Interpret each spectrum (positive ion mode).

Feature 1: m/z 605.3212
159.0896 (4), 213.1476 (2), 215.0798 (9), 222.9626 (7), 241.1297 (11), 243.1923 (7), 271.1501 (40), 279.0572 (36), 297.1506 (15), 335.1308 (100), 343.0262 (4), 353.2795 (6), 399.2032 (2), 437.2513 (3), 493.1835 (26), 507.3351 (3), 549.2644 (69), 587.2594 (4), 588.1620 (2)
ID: Ion formula C33H51O6P2+; adduct and structure open. A better scan would help confirm this. It comes off at 9.9 min.

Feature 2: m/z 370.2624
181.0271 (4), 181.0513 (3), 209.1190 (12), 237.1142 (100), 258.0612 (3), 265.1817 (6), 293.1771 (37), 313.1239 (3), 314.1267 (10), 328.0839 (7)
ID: Candidate ion formulas, none certain: C20H36NO5+ (34% of fragment height). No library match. It comes off at 10.8 min.

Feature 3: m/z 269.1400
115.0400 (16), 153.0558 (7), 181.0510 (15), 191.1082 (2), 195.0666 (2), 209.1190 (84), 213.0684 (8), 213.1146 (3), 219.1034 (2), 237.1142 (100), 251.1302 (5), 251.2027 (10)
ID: Neutral losses: CH4O to 237.1142, C2H4O2 to 209.1190. Candidate ion formulas, none certain: C14H21O5+ (83% of fragment height). Under C14H21O5+: fragment formulas: 251.1302 C14H19O4+, 237.1142 C13H17O4+, 209.1190 C12H17O3+, 181.0510 C9H9O4+, 153.0558 C8H9O3+, 115.0400 C5H7O3+. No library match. It comes off at 9.9 min.

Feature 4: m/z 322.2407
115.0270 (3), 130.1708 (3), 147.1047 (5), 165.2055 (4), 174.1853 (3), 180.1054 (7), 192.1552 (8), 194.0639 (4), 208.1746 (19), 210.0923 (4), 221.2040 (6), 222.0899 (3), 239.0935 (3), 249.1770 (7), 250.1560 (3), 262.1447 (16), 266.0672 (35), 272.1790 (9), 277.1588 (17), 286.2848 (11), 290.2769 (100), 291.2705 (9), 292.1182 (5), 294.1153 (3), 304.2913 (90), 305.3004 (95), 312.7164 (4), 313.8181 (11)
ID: Tentative composition C19H32NO3+. A better scan would help confirm this. Some main peaks are unassigned, so the spectrum may be mixed. It comes off at 10.5 min.

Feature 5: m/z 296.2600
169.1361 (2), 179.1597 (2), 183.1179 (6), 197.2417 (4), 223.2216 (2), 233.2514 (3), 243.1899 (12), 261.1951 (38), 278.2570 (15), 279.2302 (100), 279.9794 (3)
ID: Ion formula C18H34NO2+; adduct and structure open. A better scan would help confirm this. It comes off at 10.4 min.

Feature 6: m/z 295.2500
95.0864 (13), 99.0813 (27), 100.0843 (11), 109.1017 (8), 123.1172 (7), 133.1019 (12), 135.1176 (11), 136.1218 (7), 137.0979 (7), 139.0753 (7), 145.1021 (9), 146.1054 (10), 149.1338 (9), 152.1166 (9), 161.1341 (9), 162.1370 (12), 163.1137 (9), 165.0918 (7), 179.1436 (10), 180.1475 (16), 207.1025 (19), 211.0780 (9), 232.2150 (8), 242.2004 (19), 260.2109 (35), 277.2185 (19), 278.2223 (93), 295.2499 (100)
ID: Neutral losses: NH3 to 278.2223. Small ions: 95.0864 C7H11+. Candidate ion formulas, none certain: C14H32N4NaO+ (54% of fragment height). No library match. It comes off at 10.4 min.

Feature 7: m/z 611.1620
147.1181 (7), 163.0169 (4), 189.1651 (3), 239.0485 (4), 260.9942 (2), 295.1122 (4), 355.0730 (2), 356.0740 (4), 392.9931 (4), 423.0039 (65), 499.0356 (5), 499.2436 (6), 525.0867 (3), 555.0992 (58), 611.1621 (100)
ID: Neutral losses: C4H8 to 555.0992. Small ions: 147.1181 C11H15+. No confident formula. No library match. It comes off at 10.3 min.

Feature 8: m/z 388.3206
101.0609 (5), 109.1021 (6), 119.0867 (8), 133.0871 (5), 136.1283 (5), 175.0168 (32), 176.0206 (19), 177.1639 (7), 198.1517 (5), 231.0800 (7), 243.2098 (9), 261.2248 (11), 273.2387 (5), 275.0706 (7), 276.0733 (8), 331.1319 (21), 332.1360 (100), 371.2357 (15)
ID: Small ions: 133.0871 C6H13O3+, 119.0867 C9H11+, 109.1021 C8H13+, 101.0609 C5H9O2+. No confident formula. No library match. It comes off at 9.9 min.

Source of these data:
Sample origin: Mus musculus
Instrument: LTQ Orbitrap Velos
Preparation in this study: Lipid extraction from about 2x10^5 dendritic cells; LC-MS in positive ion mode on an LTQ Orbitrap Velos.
Run details: method: lipidomics, positive mode, LTQ Orbitrap Velos; treatment: untreated; time: 0 h; material: dendritic cells
Project: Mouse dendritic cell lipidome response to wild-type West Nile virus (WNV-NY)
Tags: omics, proteomics, West Nile virus
MassIVE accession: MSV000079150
